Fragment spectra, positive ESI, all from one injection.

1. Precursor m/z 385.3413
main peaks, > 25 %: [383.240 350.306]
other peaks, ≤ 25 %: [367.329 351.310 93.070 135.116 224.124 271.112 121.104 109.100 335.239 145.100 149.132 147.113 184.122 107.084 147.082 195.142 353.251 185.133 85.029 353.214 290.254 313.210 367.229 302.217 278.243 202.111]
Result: Tentative composition C22H45N2O3+. A better scan would help confirm this. Observed at 5.3 min.

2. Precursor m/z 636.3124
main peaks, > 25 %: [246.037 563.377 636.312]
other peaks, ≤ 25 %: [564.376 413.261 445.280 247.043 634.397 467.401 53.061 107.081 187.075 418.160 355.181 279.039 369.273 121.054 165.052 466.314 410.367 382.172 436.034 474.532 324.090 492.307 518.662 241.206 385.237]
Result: Fragments with one fitting formula: 107.081 C3H11N2O2+. Observed at 5.6 min.

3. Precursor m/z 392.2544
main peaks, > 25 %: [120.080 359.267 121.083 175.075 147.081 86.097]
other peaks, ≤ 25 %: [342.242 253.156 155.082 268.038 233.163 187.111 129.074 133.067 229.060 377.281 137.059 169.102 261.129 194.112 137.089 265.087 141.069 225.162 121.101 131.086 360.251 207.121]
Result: Ion formula C21H34N3O4+; adduct and structure open. A better scan would help confirm this. Observed at 3.8 min.

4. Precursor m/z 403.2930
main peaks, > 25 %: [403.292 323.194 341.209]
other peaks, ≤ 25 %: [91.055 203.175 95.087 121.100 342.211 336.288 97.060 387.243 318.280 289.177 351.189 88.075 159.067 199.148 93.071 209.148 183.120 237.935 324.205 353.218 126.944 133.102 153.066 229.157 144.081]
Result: Fragments with one fitting formula: 144.081 C10H10N+, 133.102 C10H13+, 91.055 C7H7+, 88.075 C4H10NO+. Possible markers: 91.055 (benzyl or tropylium). Observed at 5.2 min.

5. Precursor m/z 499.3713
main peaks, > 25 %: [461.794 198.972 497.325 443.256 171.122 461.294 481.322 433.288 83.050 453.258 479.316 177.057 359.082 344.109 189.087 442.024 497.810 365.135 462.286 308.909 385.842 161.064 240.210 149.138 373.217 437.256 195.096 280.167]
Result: Fragments with one fitting formula: 83.050 C5H7O+. Observed at 6.3 min.

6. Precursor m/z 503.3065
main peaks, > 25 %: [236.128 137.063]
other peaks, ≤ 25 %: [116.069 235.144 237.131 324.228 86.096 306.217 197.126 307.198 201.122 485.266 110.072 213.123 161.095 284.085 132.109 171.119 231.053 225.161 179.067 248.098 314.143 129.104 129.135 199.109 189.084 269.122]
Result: Fragments with one fitting formula: 86.096 C5H12N+. Possible markers: 86.096 (leucine or isoleucine immonium). Observed at 3.2 min.

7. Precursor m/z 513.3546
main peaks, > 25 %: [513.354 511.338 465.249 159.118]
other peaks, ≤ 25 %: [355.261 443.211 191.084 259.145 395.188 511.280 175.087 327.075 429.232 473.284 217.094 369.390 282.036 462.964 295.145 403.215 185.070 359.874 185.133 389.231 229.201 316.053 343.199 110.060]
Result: Tentative composition C30H50NaO5+. Much of the strong signal is not assigned to this ion. Observed at 5.4 min.

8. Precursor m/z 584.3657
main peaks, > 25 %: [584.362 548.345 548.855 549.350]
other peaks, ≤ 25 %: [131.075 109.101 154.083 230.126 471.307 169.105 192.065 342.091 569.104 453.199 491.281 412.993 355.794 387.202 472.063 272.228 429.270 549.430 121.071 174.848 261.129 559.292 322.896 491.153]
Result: Losses from the precursor: 2 H2O to 548.345. Fragments with one fitting formula: 109.101 C8H13+. Observed at 6.9 min.

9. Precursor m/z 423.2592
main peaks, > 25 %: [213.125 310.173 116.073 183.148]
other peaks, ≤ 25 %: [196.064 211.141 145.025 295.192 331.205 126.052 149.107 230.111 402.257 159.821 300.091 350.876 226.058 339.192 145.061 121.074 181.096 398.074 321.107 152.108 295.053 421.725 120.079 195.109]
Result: Fragments with one fitting formula: 152.108 C9H14NO+, 149.107 C9H13N2+, 145.061 C5H9N2O3+. Observed at 2.2 min.

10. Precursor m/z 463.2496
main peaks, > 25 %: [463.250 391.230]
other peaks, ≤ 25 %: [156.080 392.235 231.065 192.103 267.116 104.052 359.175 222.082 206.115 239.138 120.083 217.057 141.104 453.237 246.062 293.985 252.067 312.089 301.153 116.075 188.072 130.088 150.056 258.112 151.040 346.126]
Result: Fragments with one fitting formula: 156.080 C11H10N+. Observed at 3.9 min.

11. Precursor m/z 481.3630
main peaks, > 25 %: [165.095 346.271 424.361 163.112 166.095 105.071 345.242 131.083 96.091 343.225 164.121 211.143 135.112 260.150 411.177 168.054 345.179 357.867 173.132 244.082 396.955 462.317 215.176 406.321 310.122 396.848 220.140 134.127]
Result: Fragments with one fitting formula: 173.132 C13H17+, 163.112 C11H15O+, 135.112 C5H15N2O2+, 105.071 C8H9+. Observed at 7.4 min.

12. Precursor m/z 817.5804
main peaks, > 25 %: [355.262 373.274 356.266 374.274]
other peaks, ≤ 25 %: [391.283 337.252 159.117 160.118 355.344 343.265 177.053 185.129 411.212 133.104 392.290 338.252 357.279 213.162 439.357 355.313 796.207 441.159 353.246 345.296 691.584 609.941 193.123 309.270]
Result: Tentative composition C48H81O10+. Observed at 5.1 min.
Assigned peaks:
  439.357 C30H47O2+
  411.212 C32H27+
  391.283 C24H39O4+
  373.274 C24H37O3+
  357.279 C24H37O2+
  355.262 C24H35O2+
  353.246 C24H33O2+
  337.252 C24H33O+
  193.123 C12H17O2+
  159.117 C12H15+

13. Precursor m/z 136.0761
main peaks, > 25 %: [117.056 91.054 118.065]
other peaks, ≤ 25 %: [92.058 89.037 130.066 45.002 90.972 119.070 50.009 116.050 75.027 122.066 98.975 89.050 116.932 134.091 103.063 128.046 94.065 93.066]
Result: Ion formula C8H10NO+; adduct and structure open. May be an in-source fragment. Observed at 3.4 min.

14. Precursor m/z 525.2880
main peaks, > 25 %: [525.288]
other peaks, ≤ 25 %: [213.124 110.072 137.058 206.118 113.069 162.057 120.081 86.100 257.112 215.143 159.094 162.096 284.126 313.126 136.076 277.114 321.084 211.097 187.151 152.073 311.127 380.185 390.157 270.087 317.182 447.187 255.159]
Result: Fragments with one fitting formula: 120.081 C8H10N+. Possible markers: 120.081 (phenylalanine immonium). Observed at 3.3 min.

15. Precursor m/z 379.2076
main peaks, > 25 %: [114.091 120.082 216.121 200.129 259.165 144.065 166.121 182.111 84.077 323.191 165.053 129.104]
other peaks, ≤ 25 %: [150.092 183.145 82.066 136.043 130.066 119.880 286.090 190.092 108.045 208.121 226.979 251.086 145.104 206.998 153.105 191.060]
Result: Fragments with one fitting formula: 150.092 C9H12NO+, 144.065 C6H10NO3+. Observed at 2.6 min.

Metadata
Organism or sample type: Mus musculus
Acquired on: maXis
Treatment stage: Treatment
Treatment: pHMO in drinking water
Material: feces
Time: day of treatment: d1
Method: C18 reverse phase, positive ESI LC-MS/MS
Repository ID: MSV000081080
